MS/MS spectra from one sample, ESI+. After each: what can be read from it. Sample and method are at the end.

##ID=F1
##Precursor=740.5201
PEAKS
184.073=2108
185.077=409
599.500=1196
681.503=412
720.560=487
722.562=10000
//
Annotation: Tentative composition C41H75NO8P+. Some main peaks are unassigned, so the spectrum may be mixed. Retention time: 369 s.

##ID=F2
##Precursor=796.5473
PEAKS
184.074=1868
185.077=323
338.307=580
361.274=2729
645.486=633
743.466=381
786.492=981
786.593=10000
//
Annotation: Tentative composition C44H79NO9P+. Retention time: 375 s.

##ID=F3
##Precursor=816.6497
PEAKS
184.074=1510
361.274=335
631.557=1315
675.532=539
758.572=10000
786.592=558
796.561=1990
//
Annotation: C46H91NO8P+; most likely C46H90NO8P as [M+H]+. No structure assigned. Class: Glycerophospholipids. Retention time: 376 s.
Peak formulas, by exact mass: 184.074: C5H15NO4P+; 631.557: C40H73NO4+•; 675.532: C38H76O7P+; 758.572: C42H81NO8P+ (C4H10 lost)

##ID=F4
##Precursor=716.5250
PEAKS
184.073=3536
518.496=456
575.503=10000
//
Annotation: Tentative composition C39H75NO8P+. Class: Glycerophospholipids. Retention time: 379 s.
Peak formulas, by exact mass: 184.073: C5H15NO4P+; 518.496: C34H64NO2+; 575.503: C37H67O4+

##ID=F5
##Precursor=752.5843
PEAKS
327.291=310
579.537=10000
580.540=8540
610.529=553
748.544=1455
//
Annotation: Candidate ion formulas, none certain: C47H78NO6+, score 0.31. Retention time: 383 s.

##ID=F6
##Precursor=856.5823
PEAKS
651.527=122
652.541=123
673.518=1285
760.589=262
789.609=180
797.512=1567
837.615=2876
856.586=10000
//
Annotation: Composition C48H84NNaO8P+; not identified further. Retention time: 404 s.

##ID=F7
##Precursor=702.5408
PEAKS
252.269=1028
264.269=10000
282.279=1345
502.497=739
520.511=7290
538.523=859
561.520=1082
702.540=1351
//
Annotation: Candidate ion formulas, none certain: C41H72N3O6+, score 0.17. Neutral losses: C2H8NO4P to 561.520. Retention time: 404 s.

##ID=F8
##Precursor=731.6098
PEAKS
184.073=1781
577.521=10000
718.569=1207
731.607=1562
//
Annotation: Tentative composition C41H84N2O6P+. This scan alone may not settle the call. Retention time: 405 s.
Peak formulas, by exact mass: 184.073: C5H15NO4P+; 731.607: C41H84N2O6P+ precursor

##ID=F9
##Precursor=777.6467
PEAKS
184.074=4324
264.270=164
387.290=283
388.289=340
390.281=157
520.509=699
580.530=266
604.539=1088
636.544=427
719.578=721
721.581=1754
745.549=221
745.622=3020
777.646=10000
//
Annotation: Tentative composition C43H90N2O7P+. Retention time: 407 s.
Peak formulas, by exact mass: 184.074: C5H15NO4P+; 387.290: C25H39O3+; 520.509: C34H66NO2+; 580.530: C36H70NO4+; 721.581: C39H82N2O7P+ (C4H8 lost); 745.622: C42H86N2O6P+ (CH4O lost); 777.646: C43H90N2O7P+ precursor

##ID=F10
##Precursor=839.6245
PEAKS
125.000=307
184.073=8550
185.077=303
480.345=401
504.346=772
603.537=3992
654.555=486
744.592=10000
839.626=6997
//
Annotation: Tentative composition C47H88N2O8P+. Retention time: 413 s.
Peak formulas, by exact mass: 184.073: C5H15NO4P+; 480.345: C24H51NO6P+; 504.346: C26H51NO6P+; 744.592: C42H83NO7P+ (C5H5NO lost); 839.626: C47H88N2O8P+ precursor

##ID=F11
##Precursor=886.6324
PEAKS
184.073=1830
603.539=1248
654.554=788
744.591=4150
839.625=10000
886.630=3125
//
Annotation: Tentative composition C52H89NO8P+. Retention time: 414 s.

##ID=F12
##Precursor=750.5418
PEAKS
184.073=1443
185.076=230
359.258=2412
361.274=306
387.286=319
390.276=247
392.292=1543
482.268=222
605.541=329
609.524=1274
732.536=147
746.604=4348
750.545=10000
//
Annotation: Tentative composition C43H77NO7P+. Class: Glycerophospholipids. This scan alone may not settle the call. Retention time: 415 s.
Peak formulas, by exact mass: 184.073: C5H15NO4P+; 359.258: C23H35O3+; 361.274: C23H37O3+; 390.276: C20H41NO4P+; 392.292: C20H43NO4P+; 482.268: C25H41NO6P+; 609.524: C41H69O3+; 750.545: C43H77NO7P+ precursor

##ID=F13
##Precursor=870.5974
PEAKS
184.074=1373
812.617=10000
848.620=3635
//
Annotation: Tentative composition C49H86NNaO8P+. This ion alone may not settle the call. Retention time: 419 s.

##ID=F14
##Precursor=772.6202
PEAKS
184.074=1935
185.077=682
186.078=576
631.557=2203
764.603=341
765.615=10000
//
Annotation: Tentative composition C44H87NO7P+. Some main peaks are unassigned, so the spectrum may be mixed. Retention time: 426 s.

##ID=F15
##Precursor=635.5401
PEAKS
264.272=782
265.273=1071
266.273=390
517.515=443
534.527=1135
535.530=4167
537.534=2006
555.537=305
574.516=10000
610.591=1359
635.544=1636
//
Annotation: Reads as inorganic or metal-containing ion. Retention time: 428 s.

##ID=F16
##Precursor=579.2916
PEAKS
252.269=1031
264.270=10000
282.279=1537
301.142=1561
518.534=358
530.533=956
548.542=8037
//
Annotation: Tentative composition C32H44NaO8+. This scan alone may not settle the call. Some main peaks are unassigned, so the spectrum may be mixed. Retention time: 443 s.

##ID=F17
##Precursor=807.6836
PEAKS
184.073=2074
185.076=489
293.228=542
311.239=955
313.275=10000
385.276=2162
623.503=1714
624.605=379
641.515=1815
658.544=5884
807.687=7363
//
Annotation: Tentative composition C53H91O5+. Retention time: 443 s.
Peak formulas, by exact mass: 184.073: C9H12O4+•; 313.275: C19H37O3+; 385.276: C25H37O3+; 623.503: C41H67O4+; 641.515: C41H69O5+; 807.687: C53H91O5+ precursor

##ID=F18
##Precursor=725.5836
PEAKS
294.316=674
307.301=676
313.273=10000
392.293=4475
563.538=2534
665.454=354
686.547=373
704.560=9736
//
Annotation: Tentative composition C45H77N2O5+. This ion alone may not settle the call. Retention time: 452 s.
Peak formulas, by exact mass: 294.316: C20H40N+; 307.301: C21H39O+; 313.273: C19H37O3+; 563.538: C37H71O3+

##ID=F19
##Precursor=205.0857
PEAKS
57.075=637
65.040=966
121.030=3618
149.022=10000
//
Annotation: Composition C12H13O3+; not identified further. Possibly formed in the source. Retention time: 453 s.

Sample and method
Organism or sample type: Mus musculus
Time: 1 year old
Material: retinal tissue
Genotype: Abca1/Abcg1 double knockout, cone specific
Data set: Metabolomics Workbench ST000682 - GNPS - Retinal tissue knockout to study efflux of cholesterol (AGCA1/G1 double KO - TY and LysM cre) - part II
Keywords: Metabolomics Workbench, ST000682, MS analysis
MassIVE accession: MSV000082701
